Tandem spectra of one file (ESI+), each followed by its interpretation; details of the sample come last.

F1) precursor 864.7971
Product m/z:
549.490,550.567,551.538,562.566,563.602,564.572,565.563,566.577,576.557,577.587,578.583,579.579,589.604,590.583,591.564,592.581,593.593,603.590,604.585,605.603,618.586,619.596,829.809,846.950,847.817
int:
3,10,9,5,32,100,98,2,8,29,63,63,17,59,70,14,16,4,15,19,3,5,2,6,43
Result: Ion formula probably C54H104NO6+. The selected precursor is its M+2 isotope peak. RT 1683 s.

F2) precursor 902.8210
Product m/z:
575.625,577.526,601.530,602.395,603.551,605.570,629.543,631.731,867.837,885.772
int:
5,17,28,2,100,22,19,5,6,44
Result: The ion is C57H108NO6+. RT 1701 s.

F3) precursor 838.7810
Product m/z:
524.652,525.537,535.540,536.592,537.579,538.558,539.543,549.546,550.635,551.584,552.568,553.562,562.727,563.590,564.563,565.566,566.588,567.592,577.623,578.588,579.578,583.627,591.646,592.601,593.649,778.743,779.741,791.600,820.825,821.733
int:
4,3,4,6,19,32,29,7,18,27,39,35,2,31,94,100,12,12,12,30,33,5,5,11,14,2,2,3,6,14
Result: Ion formula probably C52H102NO6+. The selected precursor is its M+2 isotope peak. RT 1686 s.

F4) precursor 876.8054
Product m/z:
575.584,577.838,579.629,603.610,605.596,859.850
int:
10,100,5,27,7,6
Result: Ion formula probably C55H106NO6+. Some main peaks are unassigned, so the spectrum may be mixed. RT 1701 s.

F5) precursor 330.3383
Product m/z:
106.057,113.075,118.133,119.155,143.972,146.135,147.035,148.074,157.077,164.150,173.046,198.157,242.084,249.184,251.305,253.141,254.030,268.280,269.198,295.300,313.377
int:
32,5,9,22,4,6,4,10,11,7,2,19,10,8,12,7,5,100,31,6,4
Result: Ion formula probably C20H44NO2+. Some main peaks are unassigned, so the spectrum may be mixed. RT 1690 s.

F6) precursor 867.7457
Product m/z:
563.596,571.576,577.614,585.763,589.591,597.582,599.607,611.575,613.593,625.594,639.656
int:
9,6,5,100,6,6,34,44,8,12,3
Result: The ion is C54H100NaO6+. This scan alone may not settle the call. RT 1683 s.

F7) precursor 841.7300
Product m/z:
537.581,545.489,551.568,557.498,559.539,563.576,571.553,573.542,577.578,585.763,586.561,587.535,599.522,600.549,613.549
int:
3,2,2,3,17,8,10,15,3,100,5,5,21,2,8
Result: The ion is C52H98NaO6+. This scan alone may not settle the call. Some main peaks are unassigned, so the spectrum may be mixed. RT 1684 s.

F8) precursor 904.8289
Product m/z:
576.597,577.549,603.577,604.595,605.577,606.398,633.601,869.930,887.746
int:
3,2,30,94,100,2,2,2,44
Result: Ion formula probably C57H108NO6+. The selected precursor is its M+2 isotope peak. RT 1695 s.

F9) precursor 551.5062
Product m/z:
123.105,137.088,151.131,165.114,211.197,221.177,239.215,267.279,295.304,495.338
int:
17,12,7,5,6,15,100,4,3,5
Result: The ion is C35H67O4+. This scan alone may not settle the call. Some main peaks are unassigned, so the spectrum may be mixed. RT 1698 s.

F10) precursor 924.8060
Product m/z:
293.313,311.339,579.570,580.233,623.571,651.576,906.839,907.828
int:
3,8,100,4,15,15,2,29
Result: Ion formula probably C59H106NO6+. RT 1684 s.

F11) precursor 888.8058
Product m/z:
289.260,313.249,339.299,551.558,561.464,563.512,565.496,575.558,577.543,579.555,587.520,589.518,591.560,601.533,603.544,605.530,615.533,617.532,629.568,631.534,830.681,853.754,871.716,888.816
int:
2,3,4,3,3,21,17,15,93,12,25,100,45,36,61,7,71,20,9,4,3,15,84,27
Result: The ion is C56H106NO6+. RT 1691 s.

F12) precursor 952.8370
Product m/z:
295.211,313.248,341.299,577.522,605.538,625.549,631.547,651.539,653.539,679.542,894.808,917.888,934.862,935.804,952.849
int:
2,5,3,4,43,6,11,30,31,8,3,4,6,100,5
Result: The ion is C61H110NO6+. RT 1690 s.

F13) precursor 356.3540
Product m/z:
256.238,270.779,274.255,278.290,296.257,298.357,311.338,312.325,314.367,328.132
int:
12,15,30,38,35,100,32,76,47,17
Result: Ion formula probably C22H46NO2+. RT 1690 s.

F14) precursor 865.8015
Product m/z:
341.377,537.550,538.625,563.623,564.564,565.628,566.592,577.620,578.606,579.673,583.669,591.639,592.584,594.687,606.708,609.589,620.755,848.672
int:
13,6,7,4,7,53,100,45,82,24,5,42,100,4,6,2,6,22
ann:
-,-,-,-,-,-,C37H76NO2+,-,-,-,-,-,-,-,-,-,-,-
Result: Ion formula probably C53H105N2O6+. This scan alone may not settle the call. (p = 0.77). RT 1700 s.

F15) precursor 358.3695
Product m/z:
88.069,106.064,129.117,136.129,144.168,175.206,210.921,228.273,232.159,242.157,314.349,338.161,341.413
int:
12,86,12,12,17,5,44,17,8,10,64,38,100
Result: Ion formula probably C22H48NO2+. This scan alone may not settle the call. Some main peaks are unassigned, so the spectrum may be mixed. RT 1702 s.

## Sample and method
Organism: Homo sapiens
Acquired on: LTQ Orbitrap Velos
Study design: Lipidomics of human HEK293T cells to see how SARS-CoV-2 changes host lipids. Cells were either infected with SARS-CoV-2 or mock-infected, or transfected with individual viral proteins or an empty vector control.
Strain: HEK293T
Time: 48 h
Treatment: viral protein NSP4 plasmid
Material: cells
Data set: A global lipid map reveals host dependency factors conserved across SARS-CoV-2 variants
